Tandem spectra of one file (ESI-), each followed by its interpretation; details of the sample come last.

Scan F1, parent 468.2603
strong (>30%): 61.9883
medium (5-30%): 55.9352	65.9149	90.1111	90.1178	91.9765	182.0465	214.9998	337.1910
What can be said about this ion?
Tentative formulas, best first: C24H38NO8- (58% of fragment height). Eluted at 1.3 min. Energy setting: 53.

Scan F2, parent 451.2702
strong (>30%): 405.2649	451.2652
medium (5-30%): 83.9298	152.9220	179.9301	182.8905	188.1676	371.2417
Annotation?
Tentative composition C25H39O7-. Eluted at 1.3 min. Energy setting: 53.

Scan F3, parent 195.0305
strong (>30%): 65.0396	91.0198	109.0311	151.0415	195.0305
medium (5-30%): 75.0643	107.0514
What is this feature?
Ion C9H7O5-, likely [M-H]- of C9H8O5; structure open. Confidence 0.86. Eluted at 1.3 min. Energy setting: 53.
Annotated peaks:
- 195.0305 = C9H7O5- precursor
- 151.0415 = C8H7O3- (loss of CO2)
- 107.0514 = C7H7O- (loss of C2O4)
- 65.0396 = C5H5-
Chance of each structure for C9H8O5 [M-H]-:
- (3-carboxyoxyphenyl) acetate, CC(=O)Oc1cccc(OC(=O)O)c1 16%
- not listed 84%

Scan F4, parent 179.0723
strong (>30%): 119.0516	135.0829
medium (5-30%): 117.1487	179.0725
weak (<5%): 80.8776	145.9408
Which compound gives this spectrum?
Precursor loses CO2 to 135.0829, C2H4O2 to 119.0516. Eluted at 1.3 min. Energy setting: 53.

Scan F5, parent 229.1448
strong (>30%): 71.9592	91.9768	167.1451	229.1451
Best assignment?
Tentative composition C12H21O4-. Confidence 0.52. Eluted at 1.3 min. Energy setting: 53.
Annotated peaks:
- 229.1451 = C12H21O4- precursor
- 167.1451 = C11H19O- (loss of CH2O3)
Chance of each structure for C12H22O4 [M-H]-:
- Dodecanedioic acid, O=C(O)CCCCCCCCCCC(=O)O 27%
- not listed 73%

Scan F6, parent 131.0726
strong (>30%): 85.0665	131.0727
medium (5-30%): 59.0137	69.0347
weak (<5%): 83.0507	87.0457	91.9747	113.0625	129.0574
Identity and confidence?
Precursor loses CH2O2 to 85.0665. Eluted at 1.4 min. Energy setting: 53.

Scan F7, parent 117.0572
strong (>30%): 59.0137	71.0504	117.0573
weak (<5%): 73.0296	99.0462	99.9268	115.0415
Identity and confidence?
No annotation. Eluted at 1.4 min. Energy setting: 53.

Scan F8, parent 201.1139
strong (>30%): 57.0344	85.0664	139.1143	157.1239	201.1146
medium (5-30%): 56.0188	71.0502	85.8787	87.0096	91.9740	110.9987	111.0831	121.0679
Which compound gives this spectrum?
Ion C10H17O4-, likely [M-H]- of C10H18O4; structure open. Confidence 0.88. Eluted at 1.4 min. Energy setting: 53.
Annotated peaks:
- 201.1146 = C10H17O4- precursor
- 157.1239 = C9H17O2- (loss of CO2)
- 87.0096 = C3H3O3-
- 85.0664 = C5H9O-
- 71.0502 = C4H7O-
- 57.0344 = C3H5O-
Chance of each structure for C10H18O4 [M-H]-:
- Sebacic acid, O=C(O)CCCCCCCCC(=O)O 27%
- 3-tert-butyladipic acid, CC(C)(C)C(CCC(=O)O)CC(=O)O 5%
- not listed 68%

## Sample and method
Organism: Rattus norvegicus
Acquired on: Thermo Q Exactive Orbitrap
Preparation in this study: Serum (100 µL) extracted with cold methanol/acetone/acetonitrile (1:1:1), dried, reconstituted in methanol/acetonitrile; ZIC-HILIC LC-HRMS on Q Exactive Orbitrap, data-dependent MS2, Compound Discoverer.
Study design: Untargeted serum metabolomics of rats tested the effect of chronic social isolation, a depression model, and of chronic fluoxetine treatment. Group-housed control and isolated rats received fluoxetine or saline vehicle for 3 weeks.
Material: serum
Treatment: vehicle (saline)
Time: 3 weeks treatment
Health: control (group housed)
Study: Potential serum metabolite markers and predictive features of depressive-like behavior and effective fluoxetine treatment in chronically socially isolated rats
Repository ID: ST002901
